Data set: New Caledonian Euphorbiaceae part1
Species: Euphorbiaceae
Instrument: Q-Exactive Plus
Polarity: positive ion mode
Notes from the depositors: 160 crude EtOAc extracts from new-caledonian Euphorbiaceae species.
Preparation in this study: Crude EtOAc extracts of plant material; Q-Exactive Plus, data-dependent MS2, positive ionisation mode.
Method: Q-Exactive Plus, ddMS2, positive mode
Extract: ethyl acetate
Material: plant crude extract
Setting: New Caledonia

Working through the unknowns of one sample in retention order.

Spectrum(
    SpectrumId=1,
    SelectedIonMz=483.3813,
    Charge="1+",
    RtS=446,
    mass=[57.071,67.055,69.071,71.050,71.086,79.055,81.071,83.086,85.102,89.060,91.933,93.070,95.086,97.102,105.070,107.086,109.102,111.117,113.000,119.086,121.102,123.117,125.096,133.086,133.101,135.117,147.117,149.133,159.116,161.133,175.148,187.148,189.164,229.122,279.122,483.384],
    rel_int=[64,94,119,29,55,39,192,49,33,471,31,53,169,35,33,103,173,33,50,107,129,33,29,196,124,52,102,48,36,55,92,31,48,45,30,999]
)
Small ions: 161.133 C12H17+, 149.133 C11H17+, 147.117 C11H15+, 133.101 C10H13+, 133.086 C6H13O3+, 125.096 C8H13O+, 123.117 C9H15+, 119.086 C9H11+, 111.117 C8H15+, 109.102 C8H13+, 107.086 C8H11+, 105.070 C8H9+, 97.102 C7H13+, 95.086 C7H11+, 93.070 C7H9+, 89.060 C4H9O2+, 85.102 C6H13+, 83.086 C6H11+, 81.071 C6H9+, 79.055 C6H7+, 71.086 C5H11+, 71.050 C4H7O+, 69.071 C5H9+, 67.055 C5H7+. Formula: undetermined. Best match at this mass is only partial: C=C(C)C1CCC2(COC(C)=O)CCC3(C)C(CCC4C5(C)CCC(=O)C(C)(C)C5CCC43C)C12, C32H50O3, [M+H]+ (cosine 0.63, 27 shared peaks).

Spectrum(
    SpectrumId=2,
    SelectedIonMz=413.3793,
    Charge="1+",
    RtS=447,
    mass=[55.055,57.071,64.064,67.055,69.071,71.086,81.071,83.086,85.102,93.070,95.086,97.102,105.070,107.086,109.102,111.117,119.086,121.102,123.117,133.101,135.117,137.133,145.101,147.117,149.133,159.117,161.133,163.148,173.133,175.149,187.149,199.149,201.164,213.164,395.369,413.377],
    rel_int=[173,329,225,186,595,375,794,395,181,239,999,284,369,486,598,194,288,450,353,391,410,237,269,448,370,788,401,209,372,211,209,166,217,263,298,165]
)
Small ions: 173.133 C13H17+, 163.148 C12H19+, 161.133 C12H17+, 159.117 C12H15+, 149.133 C11H17+, 147.117 C11H15+, 145.101 C11H13+, 137.133 C10H17+, 133.101 C10H13+, 123.117 C9H15+, 119.086 C9H11+, 111.117 C8H15+, 109.102 C8H13+, 107.086 C8H11+, 105.070 C8H9+, 97.102 C7H13+, 95.086 C7H11+, 93.070 C7H9+, 85.102 C6H13+, 83.086 C6H11+, 81.071 C6H9+, 71.086 C5H11+, 69.071 C5H9+, 67.055 C5H7+. Formula: undetermined. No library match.

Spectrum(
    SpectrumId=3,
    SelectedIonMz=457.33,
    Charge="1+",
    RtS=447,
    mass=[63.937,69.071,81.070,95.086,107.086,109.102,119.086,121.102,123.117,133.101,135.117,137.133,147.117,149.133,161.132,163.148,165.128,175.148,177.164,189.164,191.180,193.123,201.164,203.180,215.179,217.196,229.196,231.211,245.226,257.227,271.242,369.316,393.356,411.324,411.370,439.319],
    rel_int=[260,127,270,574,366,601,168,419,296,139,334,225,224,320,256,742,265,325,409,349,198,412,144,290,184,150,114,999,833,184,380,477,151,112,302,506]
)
Small ions: 165.128 C11H17O+, 163.148 C12H19+, 161.132 C12H17+, 149.133 C11H17+, 147.117 C11H15+, 137.133 C10H17+, 133.101 C10H13+, 123.117 C9H15+, 119.086 C9H11+, 109.102 C8H13+, 107.086 C8H11+, 95.086 C7H11+, 81.070 C6H9+, 69.071 C5H9+. Formula: undetermined. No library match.

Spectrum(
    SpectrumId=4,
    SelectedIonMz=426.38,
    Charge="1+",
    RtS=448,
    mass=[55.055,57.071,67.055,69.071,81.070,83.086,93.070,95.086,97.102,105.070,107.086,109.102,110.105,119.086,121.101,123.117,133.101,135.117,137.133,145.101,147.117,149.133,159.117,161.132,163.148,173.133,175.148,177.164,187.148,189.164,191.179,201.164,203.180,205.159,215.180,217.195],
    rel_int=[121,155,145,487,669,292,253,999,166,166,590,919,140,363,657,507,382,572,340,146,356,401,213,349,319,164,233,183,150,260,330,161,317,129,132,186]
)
Small ions: 173.133 C13H17+, 163.148 C12H19+, 161.132 C12H17+, 159.117 C12H15+, 149.133 C11H17+, 147.117 C11H15+, 145.101 C11H13+, 137.133 C10H17+, 133.101 C10H13+, 123.117 C9H15+, 119.086 C9H11+, 109.102 C8H13+, 107.086 C8H11+, 105.070 C8H9+, 97.102 C7H13+, 95.086 C7H11+, 93.070 C7H9+, 83.086 C6H11+, 81.070 C6H9+, 69.071 C5H9+, 67.055 C5H7+, 57.071 C4H9+, 55.055 C4H7+. Formula: undetermined. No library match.

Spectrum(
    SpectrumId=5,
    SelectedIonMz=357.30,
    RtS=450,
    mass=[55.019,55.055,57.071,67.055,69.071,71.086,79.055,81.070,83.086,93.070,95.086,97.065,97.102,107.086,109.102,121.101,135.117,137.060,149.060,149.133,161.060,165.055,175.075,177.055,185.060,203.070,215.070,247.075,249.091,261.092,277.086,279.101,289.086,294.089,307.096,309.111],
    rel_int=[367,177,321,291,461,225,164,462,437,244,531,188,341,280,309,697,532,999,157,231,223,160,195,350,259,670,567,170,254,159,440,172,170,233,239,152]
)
Small ions: 149.133 C11H17+, 109.102 C8H13+, 107.086 C8H11+, 97.102 C7H13+, 97.065 C6H9O+, 95.086 C7H11+, 93.070 C7H9+, 83.086 C6H11+, 81.070 C6H9+, 79.055 C6H7+, 71.086 C5H11+, 69.071 C5H9+, 67.055 C5H7+, 57.071 C4H9+, 55.055 C4H7+, 55.019 C3H3O+. Formula: undetermined. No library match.

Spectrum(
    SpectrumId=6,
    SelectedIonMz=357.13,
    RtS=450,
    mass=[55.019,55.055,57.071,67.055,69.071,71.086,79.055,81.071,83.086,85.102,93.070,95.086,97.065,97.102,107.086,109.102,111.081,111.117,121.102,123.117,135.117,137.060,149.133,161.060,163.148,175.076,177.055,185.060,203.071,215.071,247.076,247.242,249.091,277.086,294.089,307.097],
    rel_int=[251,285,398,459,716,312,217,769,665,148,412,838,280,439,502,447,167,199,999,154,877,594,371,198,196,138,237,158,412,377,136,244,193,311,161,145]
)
Small ions: 163.148 C12H19+, 149.133 C11H17+, 123.117 C9H15+, 111.117 C8H15+, 111.081 C7H11O+, 109.102 C8H13+, 107.086 C8H11+, 97.102 C7H13+, 97.065 C6H9O+, 95.086 C7H11+, 93.070 C7H9+, 85.102 C6H13+, 83.086 C6H11+, 81.071 C6H9+, 79.055 C6H7+, 71.086 C5H11+, 69.071 C5H9+, 67.055 C5H7+, 57.071 C4H9+, 55.055 C4H7+. Formula: undetermined. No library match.

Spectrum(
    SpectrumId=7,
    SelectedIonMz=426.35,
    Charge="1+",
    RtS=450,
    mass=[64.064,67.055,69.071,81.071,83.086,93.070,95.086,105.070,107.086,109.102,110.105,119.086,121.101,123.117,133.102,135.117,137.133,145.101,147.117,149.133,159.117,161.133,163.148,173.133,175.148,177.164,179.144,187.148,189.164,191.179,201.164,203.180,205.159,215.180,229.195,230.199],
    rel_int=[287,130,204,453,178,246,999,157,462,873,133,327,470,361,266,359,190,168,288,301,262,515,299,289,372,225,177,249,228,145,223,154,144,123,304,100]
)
Small ions: 173.133 C13H17+, 163.148 C12H19+, 161.133 C12H17+, 159.117 C12H15+, 149.133 C11H17+, 147.117 C11H15+, 145.101 C11H13+, 137.133 C10H17+, 133.102 C10H13+, 123.117 C9H15+, 119.086 C9H11+, 109.102 C8H13+, 107.086 C8H11+, 105.070 C8H9+, 95.086 C7H11+, 93.070 C7H9+, 83.086 C6H11+, 81.071 C6H9+, 69.071 C5H9+, 67.055 C5H7+. Formula: undetermined. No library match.

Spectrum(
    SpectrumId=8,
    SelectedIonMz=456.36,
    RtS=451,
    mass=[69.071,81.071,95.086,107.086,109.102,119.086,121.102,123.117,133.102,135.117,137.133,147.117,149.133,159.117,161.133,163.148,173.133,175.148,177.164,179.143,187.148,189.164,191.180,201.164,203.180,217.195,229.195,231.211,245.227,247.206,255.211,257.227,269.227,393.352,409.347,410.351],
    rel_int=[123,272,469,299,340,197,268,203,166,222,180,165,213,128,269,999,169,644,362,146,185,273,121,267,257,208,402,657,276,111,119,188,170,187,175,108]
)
Small ions: 173.133 C13H17+, 163.148 C12H19+, 161.133 C12H17+, 159.117 C12H15+, 149.133 C11H17+, 147.117 C11H15+, 137.133 C10H17+, 133.102 C10H13+, 123.117 C9H15+, 119.086 C9H11+, 109.102 C8H13+, 107.086 C8H11+, 95.086 C7H11+, 81.071 C6H9+, 69.071 C5H9+. Formula: undetermined. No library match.

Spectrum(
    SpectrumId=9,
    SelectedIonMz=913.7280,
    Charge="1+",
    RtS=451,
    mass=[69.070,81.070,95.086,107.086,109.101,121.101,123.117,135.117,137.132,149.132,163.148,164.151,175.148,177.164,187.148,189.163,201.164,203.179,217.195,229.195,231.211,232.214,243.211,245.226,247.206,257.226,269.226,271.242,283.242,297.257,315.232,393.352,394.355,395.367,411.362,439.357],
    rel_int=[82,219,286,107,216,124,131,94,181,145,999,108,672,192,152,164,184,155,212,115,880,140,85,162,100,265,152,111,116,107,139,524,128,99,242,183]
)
Small ions: 163.148 C12H19+, 149.132 C11H17+, 137.132 C10H17+, 123.117 C9H15+, 109.101 C8H13+, 107.086 C8H11+, 95.086 C7H11+, 81.070 C6H9+, 69.070 C5H9+. Formula: undetermined. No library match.

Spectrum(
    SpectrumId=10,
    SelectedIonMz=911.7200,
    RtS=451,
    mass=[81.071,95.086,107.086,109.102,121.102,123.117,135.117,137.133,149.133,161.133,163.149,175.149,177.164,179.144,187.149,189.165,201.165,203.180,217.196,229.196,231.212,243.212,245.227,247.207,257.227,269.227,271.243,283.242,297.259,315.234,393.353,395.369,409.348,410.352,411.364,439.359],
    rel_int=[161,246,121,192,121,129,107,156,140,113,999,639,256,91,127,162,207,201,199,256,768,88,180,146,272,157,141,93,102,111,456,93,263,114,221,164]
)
Small ions: 163.149 C12H19+, 161.133 C12H17+, 149.133 C11H17+, 137.133 C10H17+, 123.117 C9H15+, 109.102 C8H13+, 107.086 C8H11+, 95.086 C7H11+, 81.071 C6H9+. Formula: undetermined. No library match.

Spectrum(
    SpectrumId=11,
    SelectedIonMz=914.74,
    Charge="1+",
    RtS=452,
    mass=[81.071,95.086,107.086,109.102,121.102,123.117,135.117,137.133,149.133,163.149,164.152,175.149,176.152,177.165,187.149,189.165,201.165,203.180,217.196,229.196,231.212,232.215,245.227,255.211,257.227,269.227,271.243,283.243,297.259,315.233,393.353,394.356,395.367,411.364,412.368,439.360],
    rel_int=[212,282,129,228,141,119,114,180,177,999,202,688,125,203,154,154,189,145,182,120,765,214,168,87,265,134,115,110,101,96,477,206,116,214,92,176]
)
Small ions: 163.149 C12H19+, 149.133 C11H17+, 137.133 C10H17+, 123.117 C9H15+, 109.102 C8H13+, 107.086 C8H11+, 95.086 C7H11+, 81.071 C6H9+. Formula: undetermined. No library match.

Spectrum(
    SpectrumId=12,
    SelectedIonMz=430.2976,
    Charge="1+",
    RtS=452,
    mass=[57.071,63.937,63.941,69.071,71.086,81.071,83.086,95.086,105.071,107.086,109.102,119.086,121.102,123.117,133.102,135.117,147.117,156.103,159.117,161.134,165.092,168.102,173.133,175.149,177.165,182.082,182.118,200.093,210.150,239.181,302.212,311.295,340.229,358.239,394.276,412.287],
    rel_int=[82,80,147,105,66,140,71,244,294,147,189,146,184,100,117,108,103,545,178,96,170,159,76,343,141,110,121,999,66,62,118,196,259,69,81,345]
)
Small ions: 173.133 C13H17+, 165.092 C10H13O2+, 159.117 C12H15+, 156.103 C8H14NO2+, 147.117 C11H15+, 133.102 C10H13+, 123.117 C9H15+, 119.086 C9H11+, 109.102 C8H13+, 107.086 C8H11+, 105.071 C8H9+, 95.086 C7H11+, 83.086 C6H11+, 81.071 C6H9+, 71.086 C5H11+. Formula: undetermined. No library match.

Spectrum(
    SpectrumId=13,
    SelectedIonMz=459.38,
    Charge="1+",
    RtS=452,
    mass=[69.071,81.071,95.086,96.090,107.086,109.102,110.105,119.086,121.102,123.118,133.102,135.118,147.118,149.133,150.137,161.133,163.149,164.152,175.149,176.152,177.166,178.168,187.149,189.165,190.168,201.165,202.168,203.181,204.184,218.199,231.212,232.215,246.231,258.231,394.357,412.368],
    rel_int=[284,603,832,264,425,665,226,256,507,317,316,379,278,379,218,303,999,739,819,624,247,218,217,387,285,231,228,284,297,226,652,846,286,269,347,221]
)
Small ions: 163.149 C12H19+, 161.133 C12H17+, 149.133 C11H17+, 147.118 C11H15+, 133.102 C10H13+, 123.118 C9H15+, 119.086 C9H11+, 109.102 C8H13+, 107.086 C8H11+, 95.086 C7H11+, 81.071 C6H9+. Formula: undetermined. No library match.

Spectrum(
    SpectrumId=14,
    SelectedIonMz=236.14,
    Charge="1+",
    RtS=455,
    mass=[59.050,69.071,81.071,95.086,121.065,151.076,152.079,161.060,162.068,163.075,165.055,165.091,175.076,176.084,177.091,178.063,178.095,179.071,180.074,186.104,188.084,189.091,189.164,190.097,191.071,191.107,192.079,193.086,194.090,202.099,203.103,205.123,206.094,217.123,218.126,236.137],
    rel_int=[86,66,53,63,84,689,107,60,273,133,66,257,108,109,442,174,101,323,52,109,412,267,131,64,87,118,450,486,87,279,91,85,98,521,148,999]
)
Small ions: 121.065 C8H9O+, 95.086 C7H11+, 81.071 C6H9+, 69.071 C5H9+. Formula: undetermined. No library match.

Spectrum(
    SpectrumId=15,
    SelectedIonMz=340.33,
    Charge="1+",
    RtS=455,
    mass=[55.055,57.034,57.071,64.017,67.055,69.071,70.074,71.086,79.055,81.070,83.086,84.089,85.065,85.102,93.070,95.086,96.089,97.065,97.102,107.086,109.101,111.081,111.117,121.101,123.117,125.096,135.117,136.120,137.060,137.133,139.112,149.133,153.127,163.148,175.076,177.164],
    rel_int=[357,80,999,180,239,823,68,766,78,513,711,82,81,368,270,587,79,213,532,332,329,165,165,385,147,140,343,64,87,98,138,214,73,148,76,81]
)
Small ions: 137.133 C10H17+, 125.096 C8H13O+, 123.117 C9H15+, 111.117 C8H15+, 111.081 C7H11O+, 109.101 C8H13+, 107.086 C8H11+, 97.102 C7H13+, 97.065 C6H9O+, 95.086 C7H11+, 93.070 C7H9+, 85.102 C6H13+, 85.065 C5H9O+, 83.086 C6H11+, 81.070 C6H9+, 79.055 C6H7+, 71.086 C5H11+, 69.071 C5H9+, 67.055 C5H7+, 57.071 C4H9+, 57.034 C3H5O+, 55.055 C4H7+. Formula: undetermined. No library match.

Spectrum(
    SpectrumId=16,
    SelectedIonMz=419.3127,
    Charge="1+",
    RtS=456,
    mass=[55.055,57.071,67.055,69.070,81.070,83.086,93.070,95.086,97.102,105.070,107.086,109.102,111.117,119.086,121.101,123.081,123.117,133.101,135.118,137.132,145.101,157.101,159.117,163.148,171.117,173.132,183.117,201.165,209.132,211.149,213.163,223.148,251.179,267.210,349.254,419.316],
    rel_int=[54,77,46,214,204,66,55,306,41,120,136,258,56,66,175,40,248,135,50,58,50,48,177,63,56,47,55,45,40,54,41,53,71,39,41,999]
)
Small ions: 171.117 C13H15+, 163.148 C12H19+, 159.117 C12H15+, 145.101 C11H13+, 137.132 C10H17+, 133.101 C10H13+, 123.117 C9H15+, 123.081 C8H11O+, 119.086 C9H11+, 111.117 C8H15+, 109.102 C8H13+, 107.086 C8H11+, 105.070 C8H9+, 97.102 C7H13+, 95.086 C7H11+, 93.070 C7H9+, 83.086 C6H11+, 81.070 C6H9+, 69.070 C5H9+, 67.055 C5H7+, 57.071 C4H9+, 55.055 C4H7+. Formula: undetermined. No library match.
